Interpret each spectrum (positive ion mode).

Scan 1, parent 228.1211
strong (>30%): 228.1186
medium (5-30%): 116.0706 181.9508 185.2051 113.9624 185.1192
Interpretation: Ion formula C9H19NNaO4+; adduct and structure open. This ion alone may not settle the call. Retention 0.8 min.

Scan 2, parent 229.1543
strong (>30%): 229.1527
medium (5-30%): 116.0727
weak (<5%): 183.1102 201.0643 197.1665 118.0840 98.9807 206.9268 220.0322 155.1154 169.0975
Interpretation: Ion formula C11H21N2O3+; adduct and structure open. A better scan would help confirm this. Retention 0.9 min.

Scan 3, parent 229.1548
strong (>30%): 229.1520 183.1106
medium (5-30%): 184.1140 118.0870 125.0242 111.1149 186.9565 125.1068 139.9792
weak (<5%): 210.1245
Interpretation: Ion C11H21N2O3+, likely [M+H]+ of C11H20N2O3; structure open. Class: Carboxylic acids and derivatives. A better scan would help confirm this. Estimated probability 0.91. Retention 1.0 min.
Assigned peaks: 111.1149: C8H15+; 118.0870: C5H12NO2+; 125.0242: C6H5O3+; 125.1068: C7H13N2+; 183.1106: C9H15N2O2+ loss of C2H6O; 229.1520: precursor

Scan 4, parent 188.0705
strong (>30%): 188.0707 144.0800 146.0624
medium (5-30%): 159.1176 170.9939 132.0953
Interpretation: Ion formula probably C11H10NO2+. Estimated probability 0.89. Retention 1.0 min.
Assigned peaks: 144.0800: C10H10N+ loss of CO2; 188.0707: precursor

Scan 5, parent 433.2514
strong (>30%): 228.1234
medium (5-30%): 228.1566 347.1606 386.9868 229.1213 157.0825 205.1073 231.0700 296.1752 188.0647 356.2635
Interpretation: Likely Dexpanthenol, CC(C)(CO)C(O)C(=O)NCCCO (C9H19NO4, [2M+Na]+). This ion alone may not settle the call. Estimated probability 0.74. Retention 1.0 min.
Assigned peaks: 157.0825: C6H14NaO3+; 205.1073: C9H17O5+; 228.1234: C11H18NO4+

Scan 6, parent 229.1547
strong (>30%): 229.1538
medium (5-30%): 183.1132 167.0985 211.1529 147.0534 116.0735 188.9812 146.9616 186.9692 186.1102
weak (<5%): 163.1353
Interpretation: Ion formula C11H21N2O3+; adduct and structure open. A better scan would help confirm this. Retention 1.0 min.

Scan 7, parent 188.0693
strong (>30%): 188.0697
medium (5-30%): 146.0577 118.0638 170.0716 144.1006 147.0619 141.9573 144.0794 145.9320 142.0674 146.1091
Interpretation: Ion formula probably C11H10NO2+. Retention 1.0 min.

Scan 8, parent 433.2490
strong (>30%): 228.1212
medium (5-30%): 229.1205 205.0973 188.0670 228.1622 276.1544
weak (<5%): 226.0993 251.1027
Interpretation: [2M+Na]+ of C9H19NO4; best candidate, uncertain: Dexpanthenol, CC(C)(CO)C(O)C(=O)NCCCO. This ion alone may not settle the call. Estimated probability 0.70. Retention 1.0 min.

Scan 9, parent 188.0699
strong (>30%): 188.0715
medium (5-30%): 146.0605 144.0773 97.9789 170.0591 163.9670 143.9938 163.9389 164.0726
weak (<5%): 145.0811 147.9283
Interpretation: Ion formula C11H10NO2+; adduct and structure open. Retention 1.1 min.

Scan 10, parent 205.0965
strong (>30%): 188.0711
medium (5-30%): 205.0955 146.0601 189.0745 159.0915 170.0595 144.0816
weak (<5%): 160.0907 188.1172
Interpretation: Likely Tryptophan, NC(Cc1c[nH]c2ccccc12)C(=O)O (C11H12N2O2, [M+H]+). Class: Indoles and derivatives. Estimated probability 0.83. Retention 1.2 min.
Possible structures for C11H12N2O2 [M+H]+ (probability): Tryptophan, NC(Cc1c[nH]c2ccccc12)C(=O)O (83%); something else (17%)
Assigned peaks: 144.0816: C10H10N+ loss of CH3NO2; 146.0601: C9H8NO+ loss of C2H5NO; 159.0915: C10H11N2+ tryptophan immonium; 170.0595: C11H8NO+ loss of H2O + NH3; 188.0711: C11H10NO2+ loss of NH3; 205.0955: precursor

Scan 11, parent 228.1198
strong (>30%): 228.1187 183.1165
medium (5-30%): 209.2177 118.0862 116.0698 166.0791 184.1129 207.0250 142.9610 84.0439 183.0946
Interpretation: Ion formula probably C9H19NNaO4+. This ion alone may not settle the call. Retention 1.2 min.

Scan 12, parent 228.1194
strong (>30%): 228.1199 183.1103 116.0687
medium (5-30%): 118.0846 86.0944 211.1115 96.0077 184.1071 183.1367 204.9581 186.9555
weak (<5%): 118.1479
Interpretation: Ion formula C9H19NNaO4+; adduct and structure open. This ion alone may not settle the call. Retention 1.3 min.

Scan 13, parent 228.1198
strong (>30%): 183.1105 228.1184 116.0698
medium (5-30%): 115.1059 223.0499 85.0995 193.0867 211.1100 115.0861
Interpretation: Ion formula C9H19NNaO4+; adduct and structure open. This ion alone may not settle the call. Retention 1.3 min.

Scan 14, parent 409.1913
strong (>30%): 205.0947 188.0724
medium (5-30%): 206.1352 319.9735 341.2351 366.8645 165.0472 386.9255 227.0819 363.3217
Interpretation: Ion C22H25N4O4+, likely [M+H]+ of C22H24N4O4; structure open. A better scan would help confirm this. Estimated probability 0.74. Retention 1.3 min.
Assigned peaks: 188.0724: C11H10NO2+; 227.0819: C13H11N2O2+

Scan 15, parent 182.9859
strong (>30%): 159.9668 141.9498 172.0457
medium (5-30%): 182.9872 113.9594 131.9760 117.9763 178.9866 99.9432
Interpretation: Likely inorganic or metal-containing ion. A better scan would help confirm this. Estimated probability 0.73. Retention 1.4 min.

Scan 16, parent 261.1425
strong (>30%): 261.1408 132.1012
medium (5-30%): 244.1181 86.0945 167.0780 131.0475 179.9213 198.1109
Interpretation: [M+H]+ of C11H20N2O5; a weak lead is 2-[[(4S)-4-amino-4-carboxybutanoyl]amino]hexanoic acid, CCCCC(NC(=O)CCC(N)C(=O)O)C(=O)O or something close to it. Class: Carboxylic acids and derivatives. Estimated probability 0.53. Retention 1.5 min.
Assigned peaks: 86.0945: C5H12N+; 131.0475: C9H7O+; 132.1012: C6H14NO2+; 198.1109: C10H16NO3+ loss of CH5NO2; 244.1181: C11H18NO5+ loss of NH3

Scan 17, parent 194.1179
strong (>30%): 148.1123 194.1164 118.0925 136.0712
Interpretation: Ion C11H16NO2+, likely [M+H]+ of C11H15NO2; structure open. Retention 1.5 min.

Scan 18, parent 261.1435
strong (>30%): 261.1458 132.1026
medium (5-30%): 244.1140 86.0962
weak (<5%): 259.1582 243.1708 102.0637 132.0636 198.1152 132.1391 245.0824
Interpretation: [M+H]+ of C11H20N2O5; a weak lead is 2-[[(4S)-4-amino-4-carboxybutanoyl]amino]hexanoic acid, CCCCC(NC(=O)CCC(N)C(=O)O)C(=O)O or something close to it. Class: Carboxylic acids and derivatives. Estimated probability 0.53. Retention 1.5 min.
Assigned peaks: 86.0962: C5H12N+; 132.0636: C5H10NO3+; 132.1026: C6H14NO2+; 132.1391: C7H18NO+; 261.1458: precursor

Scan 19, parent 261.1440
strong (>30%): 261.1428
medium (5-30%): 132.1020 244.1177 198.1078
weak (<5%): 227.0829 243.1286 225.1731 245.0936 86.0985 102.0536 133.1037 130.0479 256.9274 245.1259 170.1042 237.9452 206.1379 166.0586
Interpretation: [M+H]+ of C11H20N2O5; a weak lead is gamma-Glutamylleucine, CC(C)CC(NC(=O)CCC(N)C(=O)O)C(=O)O or something close to it. Class: Carboxylic acids and derivatives. Estimated probability 0.63. Retention 1.5 min.
Possible structures for C11H20N2O5 [M+H]+ (probability): gamma-Glutamylleucine, CC(C)CC(NC(=O)CCC(N)C(=O)O)C(=O)O (63%); gamma-Glu-Ile, CCC(C)C(NC(=O)CCC(N)C(=O)O)C(=O)O (9%); something else (28%)
Assigned peaks: 102.0536: C4H8NO2+; 130.0479: C5H8NO3+; 132.1020: C6H14NO2+; 206.1379: C9H20NO4+ loss of C2HNO; 244.1177: C11H18NO5+ loss of NH3; 261.1428: precursor

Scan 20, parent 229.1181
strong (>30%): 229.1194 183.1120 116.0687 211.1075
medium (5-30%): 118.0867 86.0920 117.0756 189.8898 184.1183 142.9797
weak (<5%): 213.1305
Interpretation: [M+H]+ of C10H16N2O4; a weak lead is Pyroglutamylvaline, CC(C)C(NC(=O)C1CCC(=O)N1)C(=O)O or something close to it. Class: Carboxylic acids and derivatives. Estimated probability 0.51. Retention 1.5 min.
Possible structures for C10H16N2O4 [M+H]+ (probability): Pyroglutamylvaline, CC(C)C(NC(=O)C1CCC(=O)N1)C(=O)O (31%); 3-(3,6-dioxo-5-propan-2-ylpiperazin-2-yl)propanoic acid, CC(C)C1NC(=O)C(CCC(=O)O)NC1=O (11%); something else (58%)
Assigned peaks: 116.0687: C5H10NO2+; 118.0867: C5H12NO2+; 183.1120: C9H15N2O2+ loss of CH2O2; 211.1075: C10H15N2O3+ loss of H2O; 229.1194: precursor

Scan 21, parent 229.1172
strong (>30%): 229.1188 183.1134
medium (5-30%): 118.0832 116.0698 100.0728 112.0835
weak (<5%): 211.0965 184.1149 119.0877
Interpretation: Ion C10H17N2O4+, likely [M+H]+ of C10H16N2O4; structure open. Class: Carboxylic acids and derivatives. A better scan would help confirm this. Estimated probability 0.87. Retention 1.5 min.
Possible structures for C10H16N2O4 [M+H]+ (probability): Pyroglutamylvaline, CC(C)C(NC(=O)C1CCC(=O)N1)C(=O)O (28%); 3-(3,6-dioxo-5-propan-2-ylpiperazin-2-yl)propanoic acid, CC(C)C1NC(=O)C(CCC(=O)O)NC1=O (10%); something else (62%)
Assigned peaks: 116.0698: C5H10NO2+; 183.1134: C9H15N2O2+ loss of CH2O2; 229.1188: precursor

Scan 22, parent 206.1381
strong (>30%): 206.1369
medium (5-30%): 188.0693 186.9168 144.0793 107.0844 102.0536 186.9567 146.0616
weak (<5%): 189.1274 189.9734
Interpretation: Ion formula C9H20NO4+; adduct and structure open. A better scan would help confirm this. Retention 1.5 min.

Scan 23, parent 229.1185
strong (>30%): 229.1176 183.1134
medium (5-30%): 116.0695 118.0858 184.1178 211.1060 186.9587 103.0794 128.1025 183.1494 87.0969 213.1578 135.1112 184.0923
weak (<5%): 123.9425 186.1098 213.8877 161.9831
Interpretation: Ion C10H17N2O4+, likely [M+H]+ of C10H16N2O4; structure open. Class: Carboxylic acids and derivatives. A better scan would help confirm this. Estimated probability 0.82. Retention 1.6 min.
Possible structures for C10H16N2O4 [M+H]+ (probability): Pyroglutamylvaline, CC(C)C(NC(=O)C1CCC(=O)N1)C(=O)O (24%); something else (76%)
Assigned peaks: 116.0695: C5H10NO2+; 118.0858: C5H12NO2+; 183.1134: C9H15N2O2+ loss of CH2O2; 211.1060: C10H15N2O3+ loss of H2O; 229.1176: precursor

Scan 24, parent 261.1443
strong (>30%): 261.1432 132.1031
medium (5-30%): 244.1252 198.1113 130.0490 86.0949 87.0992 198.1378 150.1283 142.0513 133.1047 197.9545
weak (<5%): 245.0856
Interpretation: Ion C11H21N2O5+, likely [M+H]+ of C11H20N2O5; structure open. Class: Carboxylic acids and derivatives. A better scan would help confirm this. Estimated probability 0.89. Retention 1.6 min.
Possible structures for C11H20N2O5 [M+H]+ (probability): gamma-Glutamylleucine, CC(C)CC(NC(=O)CCC(N)C(=O)O)C(=O)O (31%); gamma-Glu-Ile, CCC(C)C(NC(=O)CCC(N)C(=O)O)C(=O)O (15%); Glu-Leu, CC(C)CC(NC(=O)C(N)CCC(=O)O)C(=O)O (8%); 2-[[(4S)-4-amino-4-carboxybutanoyl]amino]hexanoic acid, CCCCC(NC(=O)CCC(N)C(=O)O)C(=O)O (5%); something else (41%)
Assigned peaks: 86.0949: C5H12N+; 130.0490: C5H8NO3+; 132.1031: C6H14NO2+; 142.0513: C6H8NO3+; 150.1283: C10H16N+; 198.1113: C10H16NO3+ loss of CH5NO2; 261.1432: precursor

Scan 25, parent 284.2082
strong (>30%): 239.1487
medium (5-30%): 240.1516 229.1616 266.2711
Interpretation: Ion C12H30NO6+, likely [M+NH4]+ of C12H26O6; structure open. Class: Organooxygen compounds. A better scan would help confirm this. Estimated probability 0.81. Retention 1.7 min.
Possible structures for C12H26O6 [M+NH4]+ (probability): 3,6,9,12,15-Pentaoxaheptadecan-1-ol, CCOCCOCCOCCOCCOCCO (44%); something else (56%)
Assigned peaks: 239.1487: C10H23O6+ loss of C2H7N

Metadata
Organism or sample type: Homo sapiens
Acquired on: maXis
Preparation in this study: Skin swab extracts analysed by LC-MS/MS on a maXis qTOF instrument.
Material: skin swab extract
Data set: skin swabs
